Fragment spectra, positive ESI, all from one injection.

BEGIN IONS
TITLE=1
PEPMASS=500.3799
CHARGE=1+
117.0911 100 C6H13O2+
175.1331 43 C9H19O3+
233.1751 14 C12H25O4+
115.0755 10 C6H11O2+
483.3532 6 C24H51O9+
99.0806 4 C6H11O+
101.0962 4
291.2168 3
309.2277 3
251.1855 2
END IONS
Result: Likely PPG (8), CC(O)COC(C)COC(C)COC(C)COC(C)COC(C)COC(C)COC(C)CO (C24H50O9, [M+NH4]+). Class: Organooxygen compounds. Confidence 0.77. Eluted at 7.6 min.
Candidates for C24H50O9 [M+NH4]+, with the chance of each: PPG (8), CC(O)COC(C)COC(C)COC(C)COC(C)COC(C)COC(C)COC(C)CO, p=0.77; OCCCOCCCOCCCOCCCOCCCOCCCOCCCOCCCO, p=0.05; CC(O)COC(C)COC(C)COC(C)COCC(C)OCC(C)OCC(C)OCC(C)O, p=0.04; none of these, p=0.14

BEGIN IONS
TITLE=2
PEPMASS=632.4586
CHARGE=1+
133.0861 100
115.0755 85 C6H11O2+
173.1174 69 C9H17O3+
117.0911 64 C6H13O2+
75.0444 58 C3H7O2+
191.1280 55 C9H19O4+
113.0598 35 C6H9O2+
99.0805 29 C6H11O+
249.1700 27 C12H25O5+
97.0649 23 C6H9O+
175.1331 20 C9H19O3+
307.2119 16 C15H31O6+
101.0598 14 C5H9O2+
103.0754 12 C5H11O2+
231.1596 9 C12H23O4+
89.0598 9 C4H9O2+
131.0704 7 C6H11O3+
615.4324 7 C30H63O12+
365.2536 7
91.0391 7 C3H7O3+
87.0442 5 C4H7O2+
632.4582 5 C30H66NO12+ precursor
END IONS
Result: [M+NH4]+ of C30H62O12; a weak lead is CC(O)COC(C)COC(C)COC(COCC(C)OCC(C)OC(C)CO)COCC(C)OCC(C)OC(C)CO or something close to it. Confidence 0.51. Eluted at 7.7 min.

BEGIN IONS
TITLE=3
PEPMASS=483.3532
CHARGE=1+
117.0912 100 C6H13O2+
175.1331 30 C9H19O3+
115.0755 13 C6H11O2+
233.1750 8 C12H25O4+
99.0806 6 C6H11O+
101.0962 4 C6H13O+
97.0649 3
END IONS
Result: [M+H]+ of C24H50O9; best candidate, uncertain: PPG (8), CC(O)COC(C)COC(C)COC(C)COC(C)COC(C)COC(C)COC(C)CO. Class: Organooxygen compounds. Confidence 0.63. Eluted at 7.7 min.
Candidates for C24H50O9 [M+H]+, with the chance of each: PPG (8), CC(O)COC(C)COC(C)COC(C)COC(C)COC(C)COC(C)COC(C)CO, p=0.63; CC(O)COC(C)COC(C)COC(C)COCC(C)OCC(C)OCC(C)OCC(C)O, p=0.06; OCCCOCCCOCCCOCCCOCCCOCCCOCCCOCCCO, p=0.06; none of these, p=0.25

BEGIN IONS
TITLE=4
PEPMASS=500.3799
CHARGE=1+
117.0912 100 C6H13O2+
175.1331 42 C9H19O3+
233.1751 16 C12H25O4+
115.0756 14 C6H11O2+
99.0806 6 C6H11O+
483.3530 5 C24H51O9+
101.0963 5 C6H13O+
291.2169 4
157.1226 2
251.1860 2
END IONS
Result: Likely PPG (8), CC(O)COC(C)COC(C)COC(C)COC(C)COC(C)COC(C)COC(C)CO (C24H50O9, [M+NH4]+). Class: Organooxygen compounds. Confidence 0.77. Eluted at 7.7 min.
Candidates for C24H50O9 [M+NH4]+, with the chance of each: PPG (8), CC(O)COC(C)COC(C)COC(C)COC(C)COC(C)COC(C)COC(C)CO, p=0.77; OCCCOCCCOCCCOCCCOCCCOCCCOCCCOCCCO, p=0.05; CC(O)COC(C)COC(C)COC(C)COCC(C)OCC(C)OCC(C)OCC(C)O, p=0.04; none of these, p=0.14

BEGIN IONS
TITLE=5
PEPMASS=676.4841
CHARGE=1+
89.0599 100 C4H9O2+
103.0755 76 C5H11O2+
101.0599 54 C5H9O2+
676.4843 53 C32H70NO13+ precursor
133.0862 47
147.1017 35 C7H15O3+
117.0912 22 C6H13O2+
87.0443 21 C4H7O2+
161.1176 18 C8H17O3+
131.0706 17 C6H11O3+
115.0755 15 C6H11O2+
177.1131 13 C8H17O4+
205.1439 10 C10H21O4+
83.0856 9 C6H11+
191.1279 9 C9H19O4+
75.0444 7 C3H7O2+
117.0548 7 C5H9O3+
103.0391 7 C4H7O3+
81.0701 6 C6H9+
145.0863 5 C7H13O3+
173.1174 5 C9H17O3+
83.0494 5 C5H7O+
END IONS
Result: Ion C32H70NO13+, likely [M+NH4]+ of C32H66O13; structure open. Confidence 0.80. Eluted at 7.7 min.

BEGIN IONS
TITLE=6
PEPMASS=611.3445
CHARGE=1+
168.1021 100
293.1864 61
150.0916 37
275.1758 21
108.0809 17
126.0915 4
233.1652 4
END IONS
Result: Low-mass fragments fit 168.1021 C9H14NO2+, 150.0916 C9H12NO+, 108.0809 C7H10N+. Candidate ion formulas, none certain: C33H47N4O7+ (100% of fragment height). Eluted at 7.8 min.

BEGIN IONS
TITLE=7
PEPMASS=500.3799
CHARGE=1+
117.0912 100 C6H13O2+
175.1331 44 C9H19O3+
115.0755 20 C6H11O2+
233.1751 17 C12H25O4+
99.0806 12 C6H11O+
483.3536 7 C24H51O9+
101.0962 6 C6H13O+
291.2170 5
157.1225 5 C9H17O2+
97.0649 3
85.0650 3
81.0701 3
117.0549 3
89.0599 3
215.1643 2
251.1855 2
END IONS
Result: Likely PPG (8), CC(O)COC(C)COC(C)COC(C)COC(C)COC(C)COC(C)COC(C)CO (C24H50O9, [M+NH4]+). Class: Organooxygen compounds. Confidence 0.76. Eluted at 7.8 min.
Candidates for C24H50O9 [M+NH4]+, with the chance of each: PPG (8), CC(O)COC(C)COC(C)COC(C)COC(C)COC(C)COC(C)COC(C)CO, p=0.76; OCCCOCCCOCCCOCCCOCCCOCCCOCCCOCCCO, p=0.05; CC(O)COC(C)COC(C)COC(C)COCC(C)OCC(C)OCC(C)OCC(C)O, p=0.04; none of these, p=0.15

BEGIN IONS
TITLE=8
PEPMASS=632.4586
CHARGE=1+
133.0862 100
89.0599 64 C4H9O2+
117.0912 22 C6H13O2+
191.1281 17 C9H19O4+
175.1335 9 C9H19O3+
115.0755 8 C6H11O2+
632.4589 8 C30H66NO12+ precursor
117.0548 6 C5H9O3+
103.0755 6 C5H11O2+
87.0443 5 C4H7O2+
249.1704 4
173.1179 3
131.0706 3
233.1755 3
75.0444 3
83.0859 2
99.0806 2
147.1019 2
101.0601 2
97.0650 2
END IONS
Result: Ion C30H66NO12+, likely [M+NH4]+ of C30H62O12; structure open. Class: Organooxygen compounds. Confidence 0.88. Eluted at 7.9 min.
Candidates for C30H62O12 [M+NH4]+, with the chance of each: CC(CO)OCC(C)OCC(C)OCC(C)OCC(C)OCC(C)OCC(C)OCC(C)OCCOCCOCCO (in silico), p=0.10; none of these, p=0.90

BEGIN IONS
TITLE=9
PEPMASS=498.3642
117.0912 100 C6H13O2+
115.0756 77 C6H11O2+
175.1332 40 C9H19O3+
97.0650 16 C6H9O+
131.0705 12 C6H11O3+
233.1751 11 C12H25O4+
173.1176 6 C9H17O3+
231.1595 5 C12H23O4+
99.0806 4 C6H11O+
101.0963 4 C6H13O+
132.0738 3
89.0599 3
447.3479 3
133.0861 2
103.0754 2
87.0443 2
END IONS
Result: Ion C24H52NO9+, likely [M+NH4]+ of C24H48O9; structure open. Confidence 0.76. Eluted at 7.9 min.

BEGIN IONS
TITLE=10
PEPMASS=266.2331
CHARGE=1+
173.1540 100 C10H21O2+ (piece *C(C)COC(C)COCCCC)
115.1120 90 C7H15O+ (piece *C(C)COCCCC)
249.2066 47 C13H29O4+
117.0912 45 C6H13O2+ (piece *CC(C)OCC(C)O)
97.1014 7 C7H13+
101.0963 4 C6H13O+
END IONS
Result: Likely Tri(propylene glycol) butyl ether, CCCCOCC(C)OCC(C)OCC(C)O (C13H28O4, [M+NH4]+). Class: Organooxygen compounds. Confidence 0.71. Eluted at 8.0 min.
Candidates for C13H28O4 [M+NH4]+, with the chance of each: Tri(propylene glycol) butyl ether, CCCCOCC(C)OCC(C)OCC(C)O, p=0.71; 3-[3-(3-butoxypropoxy)propoxy]propan-1-ol, CCCCOCCCOCCCOCCCO, p=0.08; none of these, p=0.21

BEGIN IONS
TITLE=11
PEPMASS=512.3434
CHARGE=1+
131.0705 100 C6H11O3+
103.0755 13 C5H11O2+
115.0755 10 C6H11O2+
117.0912 5 C6H13O2+
189.1124 4 C9H17O4+
97.0650 2
END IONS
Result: Tentative composition C24H50NO10+. Confidence 0.59. Eluted at 8.1 min.

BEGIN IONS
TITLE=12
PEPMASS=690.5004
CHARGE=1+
133.0861 100
115.0756 90 C6H11O2+
117.0912 70 C6H13O2+
173.1175 68 C9H17O3+
75.0444 61 C3H7O2+
191.1281 52 C9H19O4+
113.0599 33 C6H9O2+
99.0806 31 C6H11O+
97.0650 24 C6H9O+
249.1702 22 C12H25O5+
175.1332 21 C9H19O3+
103.0391 18 C4H7O3+
307.2122 12 C15H31O6+
231.1596 10 C12H23O4+
91.0391 8 C3H7O3+
101.0962 6 C6H13O+
365.2541 5 C18H37O7+
87.0443 5 C4H7O2+
131.0705 5 C6H11O3+
103.0755 5 C5H11O2+
233.1752 4
85.0650 3
END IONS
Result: Ion C33H72NO13+, likely [M+NH4]+ of C33H68O13; structure open. Confidence 0.84. Eluted at 8.2 min.

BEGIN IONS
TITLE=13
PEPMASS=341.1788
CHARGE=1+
107.0493 100 C7H7O+
171.0113 40 C7H7O3S+
147.0806 32 C10H11O+
341.1772 31 C18H29O4S+ precursor
121.0650 31 C8H9O+
323.1668 30
185.0271 26 C8H9O3S+
133.0650 25 C9H9O+
199.0426 24 C9H11O3S+
95.0857 24 C7H11+
161.0964 23 C11H13O+
81.0702 19 C6H9+
83.0858 19 C6H11+
105.0700 16 C8H9+
197.0269 15 C9H9O3S+
109.1014 15 C8H13+
97.1013 14 C7H13+
213.0582 13 C10H13O3S+
91.0544 12 C7H7+
323.0931 12
131.0857 11 C10H11+
93.0700 11 C7H9+
END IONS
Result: Tentative composition C18H29O4S+. Confidence 0.76. Eluted at 8.2 min.

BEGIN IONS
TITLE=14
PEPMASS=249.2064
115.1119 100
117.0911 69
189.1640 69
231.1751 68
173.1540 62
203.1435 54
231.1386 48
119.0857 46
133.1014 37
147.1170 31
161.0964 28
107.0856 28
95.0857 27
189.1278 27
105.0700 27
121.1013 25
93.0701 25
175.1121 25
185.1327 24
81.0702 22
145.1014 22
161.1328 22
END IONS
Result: Ion C13H29O4+, likely [M+H]+ of C13H28O4; structure open. Eluted at 8.2 min.

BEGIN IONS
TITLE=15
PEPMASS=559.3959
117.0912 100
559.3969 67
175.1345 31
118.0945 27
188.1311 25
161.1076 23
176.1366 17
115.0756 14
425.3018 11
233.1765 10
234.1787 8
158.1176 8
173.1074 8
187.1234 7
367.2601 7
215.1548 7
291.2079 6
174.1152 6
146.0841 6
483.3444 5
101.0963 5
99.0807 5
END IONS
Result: Low-mass fragments fit 173.1074 C11H13N2+, 161.1076 C10H13N2+, 158.1176 C8H16NO2+, 117.0912 C6H13O2+, 115.0756 C6H11O2+, 101.0963 C6H13O+. Eluted at 8.2 min.

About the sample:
Source given for the study: environmental samples
Mass spectrometer: Q Exactive
Material: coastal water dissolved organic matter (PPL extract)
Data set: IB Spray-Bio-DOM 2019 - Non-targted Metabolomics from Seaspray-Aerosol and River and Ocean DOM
